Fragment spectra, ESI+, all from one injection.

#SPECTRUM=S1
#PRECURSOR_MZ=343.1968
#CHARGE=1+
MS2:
70.065;1.00(C4H8N+) 72.081;0.17(C4H10N+) 84.045;0.09(C4H6NO+) 84.081;0.24(C5H10N+) 86.097;0.32(C5H12N+)
110.071;0.39(C5H8N3+) 115.087;0.06(C5H11N2O+) 116.071;0.13(C5H10NO2+) 129.102;0.21 141.102;0.07(C7H13N2O+)
183.149;0.07(C10H19N2O+) 199.108;0.07(C9H15N2O3+) 213.087;0.07(C9H13N2O4+) 215.139;0.06(C10H19N2O3+) 226.120;0.08(C10H16N3O3+)
227.103;0.09(C10H15N2O4+) 228.135;0.08(C10H18N3O3+) 343.202;0.08(precursor)
[M+H]+ of C15H26N4O5; a weak lead is Leu-Asn-Pro, CC(C)CC(N)C(=O)NC(CC(N)=O)C(=O)N1CCCC1C(=O)O or something close to it. (p = 0.52). Observed at 0.5 min.
Chance of each structure for C15H26N4O5 [M+H]+: Leu-Asn-Pro, CC(C)CC(N)C(=O)NC(CC(N)=O)C(=O)N1CCCC1C(=O)O 0.38 | Ile-Asn-Pro, CCC(C)C(N)C(=O)NC(CC(N)=O)C(=O)N1CCCC1C(=O)O 0.07 | something else 0.55

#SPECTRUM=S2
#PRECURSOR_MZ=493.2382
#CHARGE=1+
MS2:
60.045;0.07(C2H6NO+) 70.066;0.49(C4H8N+) 72.081;0.27(C4H10N+) 74.060;0.18(C3H8NO+) 84.045;0.17(C4H6NO+)
84.081;0.39(C5H10N+) 86.097;0.80(C5H12N+) 102.055;0.16(C4H8NO2+) 104.053;0.07 110.072;0.16(C5H8N3+)
129.102;0.37 159.076;0.13(C6H11N2O3+) 187.145;0.12(C9H19N2O2+) 279.141;0.24(C8H19N6O5+) 325.148;0.20(C12H22N4NaO5+)
350.180;0.20(C14H25N5NaO4+) 396.184;0.26(C15H27N5NaO6+) 493.237;1.00(precursor)
C20H34N6NaO7+; most likely C20H34N6O7 as [M+Na]+. No structure assigned. This scan alone may not settle the call. (p = 0.84). Observed at 0.5 min.

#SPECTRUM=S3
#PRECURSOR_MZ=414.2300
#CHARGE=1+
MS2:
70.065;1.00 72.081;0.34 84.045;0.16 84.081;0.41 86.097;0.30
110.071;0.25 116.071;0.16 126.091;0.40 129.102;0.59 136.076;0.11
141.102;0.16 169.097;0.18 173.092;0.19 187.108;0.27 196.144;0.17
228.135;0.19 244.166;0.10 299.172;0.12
Low-mass fragments fit 173.092 C7H13N2O3+, 169.097 C8H13N2O2+, 141.102 C7H13N2O+, 136.076 C8H10NO+, 126.091 C7H12NO+, 116.071 C5H10NO2+, 110.071 C5H8N3+, 86.097 C5H12N+, 84.081 C5H10N+, 84.045 C4H6NO+, 72.081 C4H10N+, 70.065 C4H8N+. No confident formula. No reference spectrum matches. Observed at 0.6 min.

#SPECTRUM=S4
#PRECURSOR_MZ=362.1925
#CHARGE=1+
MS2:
70.065;0.51(C4H8N+) 72.081;0.19(C4H10N+) 84.044;0.10(C4H6NO+) 84.081;0.24(C5H10N+) 86.097;1.00(C5H12N+)
87.055;0.06(C3H7N2O+) 87.100;0.07 88.039;0.07(C3H6NO2+) 102.055;0.12(C4H8NO2+) 110.071;0.08(C5H8N3+)
120.066;0.11(C4H10NO3+) 129.102;0.25 187.144;0.07(C9H19N2O2+) 201.123;0.08(C9H17N2O3+) 213.087;0.10(C9H13N2O4+)
215.139;0.33(C10H19N2O3+) 231.098;0.11(C9H15N2O5+) 243.134;0.15(C11H19N2O4+)
C15H28N3O7+; most likely C15H27N3O7 as [M+H]+. No structure assigned. (p = 0.89). Observed at 0.6 min.

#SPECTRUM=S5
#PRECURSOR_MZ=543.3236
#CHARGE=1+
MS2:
70.065;1.00(C4H8N+) 72.081;0.18(C4H10N+) 84.081;0.19(C5H10N+) 86.097;0.47(C5H12N+) 110.072;0.08(C5H8N3+)
115.087;0.11(C5H11N2O+) 126.091;0.19(C7H12NO+) 129.102;0.17 140.082;0.10(C6H10N3O+) 159.077;0.07(C6H11N2O3+)
169.134;0.41(C9H17N2O+) 175.119;0.07(C6H15N4O2+) 197.129;0.21(C10H17N2O2+) 255.145;0.23(C11H19N4O3+) 272.171;0.07
312.157;0.07 329.181;0.18 543.325;0.37(precursor)
C23H43N8O7+; most likely C23H42N8O7 as [M+H]+. No structure assigned. Likely class: Polypeptides. This scan alone may not settle the call. (p = 0.87). Observed at 0.6 min.

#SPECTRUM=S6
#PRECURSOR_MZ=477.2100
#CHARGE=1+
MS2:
70.065;0.54(C4H8N+) 72.081;0.43(C4H10N+) 74.060;0.18(C3H8NO+) 84.045;0.29(C4H6NO+) 84.081;0.30(C5H10N+)
86.097;1.00(C5H12N+) 102.055;0.30(C4H8NO2+) 104.053;0.15(C4H10NS+) 110.071;0.22(C5H8N3+) 116.071;0.15(C5H10NO2+)
129.102;0.33 146.064;0.17(C6H12NOS+) 173.128;0.36(C8H17N2O2+) 175.119;0.29(C6H15N4O2+) 201.123;0.31(C9H17N2O3+)
217.082;0.17(C8H13N2O5+) 259.093;0.14(C10H15N2O6+) 477.214;0.41(precursor)
C18H33N6O7S+; most likely C18H32N6O7S as [M+H]+. No structure assigned. This scan alone may not settle the call. (p = 0.79). Observed at 0.6 min.

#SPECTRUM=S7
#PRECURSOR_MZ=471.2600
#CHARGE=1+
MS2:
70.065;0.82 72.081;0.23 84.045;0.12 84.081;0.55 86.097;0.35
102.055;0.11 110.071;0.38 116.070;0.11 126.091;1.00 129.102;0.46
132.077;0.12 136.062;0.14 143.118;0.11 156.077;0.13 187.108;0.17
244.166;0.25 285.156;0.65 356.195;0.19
Low-mass fragments fit 156.077 C6H10N3O2+, 143.118 C7H15N2O+, 136.062 C5H6N5+, 126.091 C7H12NO+, 116.070 C5H10NO2+, 110.071 C5H8N3+, 102.055 C4H8NO2+, 86.097 C5H12N+, 84.081 C5H10N+, 84.045 C4H6NO+, 72.081 C4H10N+, 70.065 C4H8N+. Candidate ion formulas, none certain: C25H35N4O5+, score 0.27. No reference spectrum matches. Observed at 0.6 min.

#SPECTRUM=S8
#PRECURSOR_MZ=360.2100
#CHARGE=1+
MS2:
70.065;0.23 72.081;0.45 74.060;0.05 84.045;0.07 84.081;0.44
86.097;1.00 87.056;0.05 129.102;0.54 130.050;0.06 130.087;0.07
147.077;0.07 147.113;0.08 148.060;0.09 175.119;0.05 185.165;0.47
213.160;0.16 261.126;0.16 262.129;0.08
Low-mass fragments fit 147.113 C6H15N2O2+, 147.077 C5H11N2O3+, 130.087 C6H12NO2+, 130.050 C5H8NO3+, 87.056 C3H7N2O+, 86.097 C5H12N+, 84.081 C5H10N+, 84.045 C4H6NO+, 74.060 C3H8NO+, 72.081 C4H10N+, 70.065 C4H8N+. Candidate ion formulas, none certain: C20H30N3OS+, score 0.19. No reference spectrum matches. Observed at 0.6 min.

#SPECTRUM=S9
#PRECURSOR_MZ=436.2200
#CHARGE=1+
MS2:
60.045;0.08(C2H6NO+) 70.065;0.80(C4H8N+) 72.081;0.36(C4H10N+) 74.060;0.07(C3H8NO+) 84.045;0.30(C4H6NO+)
84.081;0.31(C5H10N+) 86.096;0.82(C5H12N+) 102.055;0.18(C4H8NO2+) 110.071;0.43(C5H8N3+) 120.066;0.08(C4H10NO3+)
120.081;0.08(C8H10N+) 129.102;0.39 130.050;0.09(C5H8NO3+) 147.077;0.18(C5H11N2O3+) 156.077;0.09(C6H10N3O2+)
201.123;0.15(C9H17N2O3+) 365.181;0.23(C17H25N4O5+) 436.217;1.00(precursor)
C20H30N5O6+; most likely C20H29N5O6 as [M+H]+. No structure assigned. Likely class: Polypeptides. This scan alone may not settle the call. (p = 0.87). Observed at 0.6 min.
Chance of each structure for C20H29N5O6 [M+H]+: CC(N)C(=O)NC(C)C(=O)NC(Cc1ccccc1)C(=O)NC(CCC(N)=O)C(=O)O (in silico) 0.16 | something else 0.84

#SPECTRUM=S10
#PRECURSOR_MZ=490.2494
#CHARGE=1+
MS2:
56.050;0.10(C3H6N+) 70.065;0.48(C4H8N+) 72.081;0.29(C4H10N+) 74.060;0.12(C3H8NO+) 84.045;0.29(C4H6NO+)
84.081;0.31(C5H10N+) 86.097;1.00(C5H12N+) 101.071;0.26(C4H9N2O+) 102.055;0.22(C4H8NO2+) 104.053;0.12
129.066;0.11(C5H9N2O2+) 129.102;0.36 187.108;0.10(C8H15N2O3+) 197.129;0.17(C10H17N2O2+) 215.139;0.14(C10H19N2O3+)
230.114;0.10(C9H16N3O4+) 231.098;0.15(C9H15N2O5+) 259.093;0.10(C10H15N2O6+)
Ion formula probably C20H36N5O9+. This scan alone may not settle the call. (p = 0.61). Observed at 0.6 min.

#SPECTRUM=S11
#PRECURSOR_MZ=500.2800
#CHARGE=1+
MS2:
70.065;1.00(C4H8N+) 72.081;0.26(C4H10N+) 84.044;0.05(C4H6NO+) 84.081;0.30(C5H10N+) 86.097;0.23(C5H12N+)
110.072;0.23(C5H8N3+) 112.087;0.23(C5H10N3+) 115.086;0.17(C5H11N2O+) 116.071;0.08(C5H10NO2+) 129.102;0.38
140.082;0.05(C6H10N3O+) 171.150;0.05(C9H19N2O+) 175.120;0.07(C6H15N4O2+) 215.139;0.27(C10H19N2O3+) 244.165;0.06(C11H22N3O3+)
255.145;0.06 286.151;0.15(C11H20N5O4+) 500.281;0.42(precursor)
Ion formula probably C21H38N7O7+. Another ion of the same compound would help confirm this. (p = 0.63). Observed at 0.6 min.

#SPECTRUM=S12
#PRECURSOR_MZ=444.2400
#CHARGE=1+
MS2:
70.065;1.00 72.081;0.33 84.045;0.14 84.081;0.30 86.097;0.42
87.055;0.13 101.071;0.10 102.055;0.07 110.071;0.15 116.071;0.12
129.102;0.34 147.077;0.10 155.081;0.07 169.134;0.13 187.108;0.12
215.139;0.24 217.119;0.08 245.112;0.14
Low-mass fragments fit 169.134 C9H17N2O+, 155.081 C7H11N2O2+, 147.077 C5H11N2O3+, 116.071 C5H10NO2+, 110.071 C5H8N3+, 102.055 C4H8NO2+, 101.071 C4H9N2O+, 87.055 C3H7N2O+, 86.097 C5H12N+, 84.081 C5H10N+, 84.045 C4H6NO+, 72.081 C4H10N+, 70.065 C4H8N+. No confident formula. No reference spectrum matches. Observed at 0.6 min.

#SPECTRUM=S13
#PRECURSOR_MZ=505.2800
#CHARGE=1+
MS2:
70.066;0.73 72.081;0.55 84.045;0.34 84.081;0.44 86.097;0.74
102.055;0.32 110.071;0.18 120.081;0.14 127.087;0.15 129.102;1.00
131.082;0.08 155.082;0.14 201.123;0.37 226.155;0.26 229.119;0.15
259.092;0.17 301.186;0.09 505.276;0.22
Low-mass fragments fit 155.082 C7H11N2O2+, 131.082 C5H11N2O2+, 127.087 C6H11N2O+, 120.081 C8H10N+, 110.071 C5H8N3+, 102.055 C4H8NO2+, 86.097 C5H12N+, 84.081 C5H10N+, 84.045 C4H6NO+, 72.081 C4H10N+, 70.066 C4H8N+. No confident formula. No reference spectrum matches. Observed at 0.6 min.

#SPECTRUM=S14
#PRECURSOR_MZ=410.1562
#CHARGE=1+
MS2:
70.065;0.21(C4H8N+) 72.081;0.12(C4H10N+) 84.044;0.07(C4H6NO+) 84.081;0.15(C5H10N+) 86.097;0.20(C5H12N+)
88.039;0.06(C3H6NO2+) 102.055;0.07(C4H8NO2+) 110.071;0.06(C5H8N3+) 120.081;1.00(C8H10N+) 129.103;0.12
136.076;0.06(C8H10NO+) 148.061;0.13(C5H10NO4+) 217.098;0.13(C12H13N2O2+) 235.108;0.12(C12H15N2O3+) 245.077;0.06(C9H13N2O6+)
249.124;0.07(C13H17N2O3+) 263.087;0.08(C9H15N2O7+) 263.106;0.06
[M+H]+ of C18H23N3O8; a weak lead is Phe-Asp-Glu, NC(Cc1ccccc1)C(=O)NC(CC(=O)O)C(=O)NC(CCC(=O)O)C(=O)O or something close to it. (p = 0.52). Observed at 0.6 min.
Chance of each structure for C18H23N3O8 [M+H]+: Phe-Asp-Glu, NC(Cc1ccccc1)C(=O)NC(CC(=O)O)C(=O)NC(CCC(=O)O)C(=O)O 0.15 | something else 0.85

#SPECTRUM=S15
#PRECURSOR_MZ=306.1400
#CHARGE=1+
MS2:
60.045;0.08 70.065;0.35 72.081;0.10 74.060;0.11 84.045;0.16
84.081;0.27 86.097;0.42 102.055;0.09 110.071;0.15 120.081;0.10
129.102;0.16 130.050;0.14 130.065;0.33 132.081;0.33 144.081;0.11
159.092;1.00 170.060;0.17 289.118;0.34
Low-mass fragments fit 159.092 C10H11N2+, 110.071 C5H8N3+, 102.055 C4H8NO2+, 86.097 C5H12N+, 84.081 C5H10N+, 84.045 C4H6NO+, 74.060 C3H8NO+, 72.081 C4H10N+, 70.065 C4H8N+, 60.045 C2H6NO+. No confident formula. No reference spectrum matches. Observed at 0.6 min.

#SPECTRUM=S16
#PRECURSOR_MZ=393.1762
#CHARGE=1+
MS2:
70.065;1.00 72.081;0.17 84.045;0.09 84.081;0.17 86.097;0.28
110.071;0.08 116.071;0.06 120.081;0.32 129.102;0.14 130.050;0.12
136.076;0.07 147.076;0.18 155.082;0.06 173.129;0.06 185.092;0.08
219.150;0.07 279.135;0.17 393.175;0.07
Low-mass fragments fit 173.129 C8H17N2O2+, 155.082 C7H11N2O2+, 147.076 C5H11N2O3+, 136.076 C8H10NO+, 130.050 C5H8NO3+, 120.081 C8H10N+, 116.071 C5H10NO2+, 110.071 C5H8N3+, 86.097 C5H12N+, 84.081 C5H10N+, 84.045 C4H6NO+, 72.081 C4H10N+, 70.065 C4H8N+. Candidate ion formulas, none certain: C18H25N4O6+, score 0.28. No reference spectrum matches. Observed at 0.6 min.

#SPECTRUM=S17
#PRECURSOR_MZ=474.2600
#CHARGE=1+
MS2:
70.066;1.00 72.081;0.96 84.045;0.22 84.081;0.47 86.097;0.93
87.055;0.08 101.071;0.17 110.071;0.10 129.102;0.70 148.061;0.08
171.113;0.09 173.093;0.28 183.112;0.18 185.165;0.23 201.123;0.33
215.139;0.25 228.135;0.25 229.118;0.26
Candidate ion formulas, none certain: C25H36N3O6+, score 0.51. Top candidate: [M+H]+ of C25H35N3O6. If C25H36N3O6+: assigned ions: 229.118 C10H17N2O4+, 228.135 C10H18N3O3+, 215.139 C10H19N2O3+, 201.123 C9H17N2O3+, 185.165 C10H21N2O+, 183.112 C9H15N2O2+, 173.093 C7H13N2O3+, 171.113 C8H15N2O2+, 148.061 C5H10NO4+, 110.071 C5H8N3+, 101.071 C4H9N2O+, 87.055 C3H7N2O+, 86.097 C5H12N+, 84.081 C5H10N+, 84.045 C4H6NO+, 72.081 C4H10N+, 70.066 C4H8N+. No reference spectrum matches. Observed at 0.7 min.

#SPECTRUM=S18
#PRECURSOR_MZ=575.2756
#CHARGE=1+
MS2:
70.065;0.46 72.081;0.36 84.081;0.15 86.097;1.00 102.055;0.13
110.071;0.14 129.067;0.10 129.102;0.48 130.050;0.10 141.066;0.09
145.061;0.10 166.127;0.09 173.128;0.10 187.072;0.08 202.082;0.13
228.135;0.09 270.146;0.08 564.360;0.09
Low-mass fragments fit 145.061 C5H9N2O3+, 141.066 C6H9N2O2+, 130.050 C5H8NO3+, 110.071 C5H8N3+, 102.055 C4H8NO2+, 86.097 C5H12N+, 84.081 C5H10N+, 72.081 C4H10N+, 70.065 C4H8N+. No confident formula. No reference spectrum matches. Observed at 0.7 min.

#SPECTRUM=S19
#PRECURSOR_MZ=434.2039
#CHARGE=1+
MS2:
70.065;0.60(C4H8N+) 72.081;0.46(C4H10N+) 74.060;0.25(C3H8NO+) 84.044;0.32(C4H6NO+) 84.081;0.27(C5H10N+)
86.097;1.00(C5H12N+) 101.071;0.11(C4H9N2O+) 102.055;0.27(C4H8NO2+) 110.071;0.27(C5H8N3+) 129.102;0.37
130.050;0.55(C5H8NO3+) 130.065;0.32(C9H8N+) 147.077;0.71(C5H11N2O3+) 157.134;0.11(C8H17N2O+) 159.092;0.50(C10H11N2+)
173.092;0.10(C7H13N2O3+) 213.086;0.10 248.124;0.27(C9H18N3O5+)
[M+H]+ of C20H27N5O6; probably CC(O)C(NC(=O)C(N)Cc1c[nH]c2ccccc12)C(=O)NC(CCC(N)=O)C(=O)O or a near isomer. (p = 0.73). Observed at 0.7 min.
Chance of each structure for C20H27N5O6 [M+H]+: CC(O)C(NC(=O)C(N)Cc1c[nH]c2ccccc12)C(=O)NC(CCC(N)=O)C(=O)O 0.73 | something else 0.27

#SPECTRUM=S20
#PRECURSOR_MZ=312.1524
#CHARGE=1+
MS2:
56.050;0.07(C3H6N+) 70.065;1.00(C4H8N+) 72.081;0.33(C4H10N+) 84.044;0.19(C4H6NO+) 84.081;0.17(C5H10N+)
86.097;0.19(C5H12N+) 104.053;0.07 110.071;0.14(C5H8N3+) 116.071;0.26(C5H10NO2+) 120.080;0.15
129.102;0.12 130.087;0.04(C6H12NO2+) 136.076;0.77 169.134;0.66 197.129;0.31
199.069;0.41 215.140;0.12 312.153;0.58(precursor)
Ion formula probably C9H22N5O7+. May be an in-source fragment. (p = 0.87). Observed at 0.7 min.

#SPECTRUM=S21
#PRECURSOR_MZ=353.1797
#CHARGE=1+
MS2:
60.045;0.09(C2H6NO+) 70.065;0.45(C4H8N+) 72.081;0.43(C4H10N+) 84.044;0.26(C4H6NO+) 84.081;0.50(C5H10N+)
86.097;0.75(C5H12N+) 88.039;0.06(C3H6NO2+) 102.055;0.08(C4H8NO2+) 110.071;0.28(C5H8N3+) 116.071;0.07(C5H10NO2+)
120.081;0.48(C8H10N+) 129.102;0.43 136.076;0.25(C8H10NO+) 177.102;0.07(C10H13N2O+) 240.096;0.34(C8H15N3NaO4+)
254.111;0.17(C9H17N3NaO4+) 282.142;0.06(C11H21N3NaO4+) 353.180;1.00(precursor)
C14H26N4NaO5+; most likely C14H26N4O5 as [M+Na]+. No structure assigned. Another ion of the same compound would help confirm this. (p = 0.83). Observed at 0.7 min.

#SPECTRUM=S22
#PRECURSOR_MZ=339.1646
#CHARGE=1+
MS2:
60.045;0.05(C2H6NO+) 70.066;0.33(C4H8N+) 72.081;0.21(C4H10N+) 84.044;0.15(C4H6NO+) 84.081;0.28(C5H10N+)
86.097;0.44(C5H12N+) 102.055;0.05(C4H8NO2+) 110.071;0.20(C5H8N3+) 120.081;0.25(C8H10N+) 121.084;0.04
129.102;0.30 130.086;0.04(C6H12NO2+) 136.076;0.26(C8H10NO+) 155.043;0.07(C4H8N2NaO3+) 175.120;0.08(C6H15N4O2+)
177.102;0.06(C10H13N2O+) 226.080;0.73(C7H13N3NaO4+) 339.164;1.00(precursor)
Ion formula probably C13H24N4NaO5+. (p = 0.53). Observed at 0.7 min.

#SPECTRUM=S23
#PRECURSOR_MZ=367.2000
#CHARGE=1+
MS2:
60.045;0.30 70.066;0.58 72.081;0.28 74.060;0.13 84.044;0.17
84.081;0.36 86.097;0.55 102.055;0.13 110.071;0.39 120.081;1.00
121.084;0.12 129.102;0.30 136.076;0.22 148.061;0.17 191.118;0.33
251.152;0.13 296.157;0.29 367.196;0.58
Low-mass fragments fit 136.076 C8H10NO+, 120.081 C8H10N+, 110.071 C5H8N3+, 102.055 C4H8NO2+, 86.097 C5H12N+, 84.081 C5H10N+, 84.044 C4H6NO+, 74.060 C3H8NO+, 72.081 C4H10N+, 70.066 C4H8N+, 60.045 C2H6NO+. No confident formula. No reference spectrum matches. Observed at 0.7 min.

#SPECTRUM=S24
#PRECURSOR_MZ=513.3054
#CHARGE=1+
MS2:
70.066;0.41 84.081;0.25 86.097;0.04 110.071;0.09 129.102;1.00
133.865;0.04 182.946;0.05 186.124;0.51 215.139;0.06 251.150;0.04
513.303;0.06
Low-mass fragments fit 110.071 C5H8N3+, 84.081 C5H10N+, 70.066 C4H8N+. No confident formula. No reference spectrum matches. Observed at 0.7 min.

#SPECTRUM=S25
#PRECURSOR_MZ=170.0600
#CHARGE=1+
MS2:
55.055;0.01 70.066;0.04 72.045;0.01 72.081;0.21 86.097;0.03
89.071;0.01 115.054;0.13(C9H7+) 116.058;0.01 142.065;0.19(C10H8N+) 143.118;0.04
146.974;0.01 160.076;0.01 170.060;1.00(precursor)
Ion formula C11H8NO+; adduct and structure open. (p = 1.00). Observed at 0.8 min.
Chance of each structure for C11H9NO2 [M+H-H2O]+: Indoleacrylic acid, O=C(O)C=Cc1c[nH]c2ccccc12 0.30 | 3-amino-2-naphthoic acid, Nc1cc2ccccc2cc1C(=O)O 0.12 | something else 0.58

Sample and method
Organism or sample type: Mus musculus
Mass spectrometer: Q Exactive
Sample: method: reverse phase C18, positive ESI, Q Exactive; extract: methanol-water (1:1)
Data set: ABX 3D Mouse Plates 1-16
Keywords: 3DMouse
Accession: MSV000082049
